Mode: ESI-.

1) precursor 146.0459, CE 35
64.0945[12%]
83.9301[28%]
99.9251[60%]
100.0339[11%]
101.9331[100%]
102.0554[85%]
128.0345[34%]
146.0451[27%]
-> Ion formula C5H8NO4-; adduct and structure open. A better scan would help confirm this. Much of the strong signal is not assigned to this ion. The spectrum may be mixed. It comes off at 4.6 min.

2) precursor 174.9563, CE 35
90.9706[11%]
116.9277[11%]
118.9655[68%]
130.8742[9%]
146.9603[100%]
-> Likely calcium adduct ion: CaC3H3O6-. Confidence 0.89. It comes off at 4.6 min.

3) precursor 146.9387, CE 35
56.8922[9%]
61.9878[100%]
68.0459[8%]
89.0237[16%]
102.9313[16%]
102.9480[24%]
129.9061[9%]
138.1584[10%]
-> Losses from the precursor: CO2 to 102.9480. It comes off at 4.6 min.

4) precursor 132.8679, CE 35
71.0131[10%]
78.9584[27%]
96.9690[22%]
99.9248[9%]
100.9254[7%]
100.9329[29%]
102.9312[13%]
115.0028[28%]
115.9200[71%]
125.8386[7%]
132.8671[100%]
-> Unknown. The spectrum may be mixed. It comes off at 4.6 min.

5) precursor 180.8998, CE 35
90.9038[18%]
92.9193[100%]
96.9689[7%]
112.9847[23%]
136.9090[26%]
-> Likely inorganic or metal-containing ion. Confidence 0.80. The spectrum may be mixed. It comes off at 4.6 min.

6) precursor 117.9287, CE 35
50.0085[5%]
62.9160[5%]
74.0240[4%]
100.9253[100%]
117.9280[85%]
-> Likely inorganic or metal-containing ion. Confidence 0.65. It comes off at 4.6 min.

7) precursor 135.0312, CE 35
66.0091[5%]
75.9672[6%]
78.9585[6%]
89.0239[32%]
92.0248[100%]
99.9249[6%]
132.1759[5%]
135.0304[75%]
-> Losses from the precursor: HNCO to 92.0248, CH2O2 to 89.0239. The spectrum may be mixed. It comes off at 4.6 min.

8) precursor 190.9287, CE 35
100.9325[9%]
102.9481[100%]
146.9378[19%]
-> Likely inorganic or metal-containing ion. Confidence 0.80. It comes off at 4.7 min.

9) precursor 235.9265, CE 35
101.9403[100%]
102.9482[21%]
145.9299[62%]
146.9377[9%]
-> Likely inorganic or metal-containing ion. Confidence 0.80. It comes off at 4.7 min.

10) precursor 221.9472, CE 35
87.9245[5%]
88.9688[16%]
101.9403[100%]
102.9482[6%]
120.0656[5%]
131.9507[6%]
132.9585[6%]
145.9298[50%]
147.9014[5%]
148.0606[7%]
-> Likely inorganic or metal-containing ion. Confidence 0.80. It comes off at 4.7 min.

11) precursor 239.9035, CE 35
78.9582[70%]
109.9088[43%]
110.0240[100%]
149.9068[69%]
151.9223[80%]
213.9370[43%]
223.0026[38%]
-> Likely inorganic or metal-containing ion. Confidence 0.65. It comes off at 4.7 min.

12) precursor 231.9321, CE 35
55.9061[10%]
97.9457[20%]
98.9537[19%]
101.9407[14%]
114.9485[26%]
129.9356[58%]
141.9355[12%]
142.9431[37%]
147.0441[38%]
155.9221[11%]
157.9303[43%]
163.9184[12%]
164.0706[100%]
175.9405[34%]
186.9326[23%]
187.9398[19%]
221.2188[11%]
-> Likely inorganic or metal-containing ion. A better scan would help confirm this. Confidence 0.78. It comes off at 4.7 min.

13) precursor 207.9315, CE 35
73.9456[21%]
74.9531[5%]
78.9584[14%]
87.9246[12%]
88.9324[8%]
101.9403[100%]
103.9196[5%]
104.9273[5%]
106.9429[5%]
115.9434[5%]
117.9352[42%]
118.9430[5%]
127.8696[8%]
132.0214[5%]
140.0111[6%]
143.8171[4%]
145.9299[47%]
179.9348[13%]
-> Likely inorganic or metal-containing ion. Confidence 0.80. It comes off at 4.7 min.

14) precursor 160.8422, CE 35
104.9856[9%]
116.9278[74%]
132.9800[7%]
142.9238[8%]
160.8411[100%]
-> Likely inorganic or metal-containing ion. Confidence 0.80. It comes off at 4.7 min.

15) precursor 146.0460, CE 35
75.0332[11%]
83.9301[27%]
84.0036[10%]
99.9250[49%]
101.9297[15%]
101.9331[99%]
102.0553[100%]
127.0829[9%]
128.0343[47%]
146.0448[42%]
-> Tentatively glutamic acid, NC(CCC(=O)O)C(=O)O (C5H9NO4, [M-H]-). Much of the strong signal is not assigned to this ion. The spectrum may be mixed. It comes off at 4.7 min.

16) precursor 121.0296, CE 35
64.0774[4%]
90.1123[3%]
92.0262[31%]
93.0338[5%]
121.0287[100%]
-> Tentatively 4-hydroxybenzaldehyde, O=Cc1ccc(O)cc1 or a related isomer (C7H6O2, [M-H]-). Likely class: Organooxygen compounds. Confidence 0.52. It comes off at 4.7 min.
Assigned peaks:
- 92.0262: C6H4O-•
- 93.0338: C6H5O-
- 121.0287: precursor
Chance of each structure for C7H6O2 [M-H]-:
- 4-hydroxybenzaldehyde, O=Cc1ccc(O)cc1 (47%)
- 3-Hydroxybenzaldehyde, O=Cc1cccc(O)c1 (14%)
- 2-Hydroxybenzaldehyde, O=Cc1ccccc1O (10%)
- other (29%)

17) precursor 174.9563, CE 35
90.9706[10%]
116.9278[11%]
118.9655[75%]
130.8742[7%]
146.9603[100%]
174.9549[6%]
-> Likely calcium adduct ion: CaC3H3O6-. Confidence 0.89. It comes off at 4.7 min.

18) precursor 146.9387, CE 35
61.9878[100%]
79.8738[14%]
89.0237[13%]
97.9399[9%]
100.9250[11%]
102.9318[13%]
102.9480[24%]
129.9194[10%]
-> Losses from the precursor: CO2 to 102.9480. It comes off at 4.7 min.

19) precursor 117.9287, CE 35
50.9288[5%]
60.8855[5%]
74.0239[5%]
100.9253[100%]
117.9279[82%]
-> Likely inorganic or metal-containing ion. A better scan would help confirm this. Confidence 0.78. It comes off at 4.7 min.

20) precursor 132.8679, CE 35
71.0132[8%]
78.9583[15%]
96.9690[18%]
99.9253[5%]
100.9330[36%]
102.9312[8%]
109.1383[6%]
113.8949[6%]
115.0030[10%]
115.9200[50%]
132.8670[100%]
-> Unknown. The spectrum may be mixed. It comes off at 4.7 min.

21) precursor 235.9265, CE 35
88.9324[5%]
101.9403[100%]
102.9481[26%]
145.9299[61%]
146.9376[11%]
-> Likely inorganic or metal-containing ion. Confidence 0.80. It comes off at 4.7 min.

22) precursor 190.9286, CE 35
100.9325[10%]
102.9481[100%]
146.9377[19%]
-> Likely inorganic or metal-containing ion. Confidence 0.80. It comes off at 4.7 min.

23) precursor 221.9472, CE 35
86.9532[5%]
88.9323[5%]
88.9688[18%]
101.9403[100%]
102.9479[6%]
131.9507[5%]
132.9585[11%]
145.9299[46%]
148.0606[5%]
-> Likely inorganic or metal-containing ion. Confidence 0.80. It comes off at 4.7 min.

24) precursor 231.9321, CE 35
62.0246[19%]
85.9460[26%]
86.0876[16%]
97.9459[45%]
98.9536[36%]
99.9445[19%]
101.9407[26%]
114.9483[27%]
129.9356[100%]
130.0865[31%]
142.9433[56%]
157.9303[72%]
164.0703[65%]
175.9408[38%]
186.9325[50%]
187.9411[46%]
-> Likely inorganic or metal-containing ion. Confidence 0.80. It comes off at 4.8 min.

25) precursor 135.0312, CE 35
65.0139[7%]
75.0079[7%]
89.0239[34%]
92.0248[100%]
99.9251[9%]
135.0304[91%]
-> Ion formula C5H3N4O-; adduct and structure open. A better scan would help confirm this. Confidence 0.90. The spectrum may be mixed. It comes off at 4.8 min.
Assigned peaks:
- 65.0139: C3HN2-
- 92.0248: C4H2N3-
- 135.0304: precursor

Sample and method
Organism or sample type: Homo sapiens
MS platform: Thermo Fusion Tribrid Orbitrap
Study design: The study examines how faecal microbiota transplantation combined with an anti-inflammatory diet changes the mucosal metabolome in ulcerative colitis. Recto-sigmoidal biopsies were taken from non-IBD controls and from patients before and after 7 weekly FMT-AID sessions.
Clinical group: non-IBD control
Treatment: none (non-IBD control)
Material: colon biopsy
Run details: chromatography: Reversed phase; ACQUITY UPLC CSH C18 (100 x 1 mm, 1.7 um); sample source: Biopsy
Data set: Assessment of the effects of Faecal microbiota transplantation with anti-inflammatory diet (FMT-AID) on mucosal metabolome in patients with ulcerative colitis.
